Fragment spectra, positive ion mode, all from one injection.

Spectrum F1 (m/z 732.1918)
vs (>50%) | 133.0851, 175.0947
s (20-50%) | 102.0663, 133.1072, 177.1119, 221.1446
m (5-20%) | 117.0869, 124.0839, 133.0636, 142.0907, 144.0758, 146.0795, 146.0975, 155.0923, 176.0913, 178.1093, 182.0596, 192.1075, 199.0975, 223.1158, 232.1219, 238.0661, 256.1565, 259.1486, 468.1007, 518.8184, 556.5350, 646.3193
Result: Fragments with one fitting formula: 146.0975 C10H12N+, 144.0758 C5H10N3O2+. No formula scored well. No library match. Retention time: 4.5 min.

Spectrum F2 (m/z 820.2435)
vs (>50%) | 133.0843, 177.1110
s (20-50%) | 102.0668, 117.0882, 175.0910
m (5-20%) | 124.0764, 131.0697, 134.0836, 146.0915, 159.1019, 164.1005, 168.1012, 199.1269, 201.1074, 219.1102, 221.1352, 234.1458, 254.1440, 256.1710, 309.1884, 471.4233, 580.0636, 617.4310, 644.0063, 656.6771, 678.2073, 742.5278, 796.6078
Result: Fragments with one fitting formula: 146.0915 C5H12N3O2+, 124.0764 C7H10NO+. No formula scored well. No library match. Retention time: 4.6 min.

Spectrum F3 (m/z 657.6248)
vs (>50%) | 268.2620
s (20-50%) | 329.3161 [C19H41N2O2+]
m (5-20%) | 269.2689 [C15H33N4+], 330.3136
Result: Ion formula probably C38H81N4O4+. Likely class: Fatty Acyls. (p = 0.82). Retention time: 5.5 min.
Candidates for C19H40N2O2 [2M+H]+, with the chance of each: N,N-dimethyl-3-(tetradecanoylamino)propan-1-amine oxide, CCCCCCCCCCCCCC(=O)NCCC[N+](C)(C)[O-] 30% | none of these 70%

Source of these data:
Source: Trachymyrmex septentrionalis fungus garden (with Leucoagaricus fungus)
Mass spectrometer: maXis
Latitude and longitude as deposited: 34.39 N, 79.00 W
Extract: dichloromethane-methanol 2:1
Health: healthy
Setting: North Carolina (colony collection site)
Material: fungus garden
Method: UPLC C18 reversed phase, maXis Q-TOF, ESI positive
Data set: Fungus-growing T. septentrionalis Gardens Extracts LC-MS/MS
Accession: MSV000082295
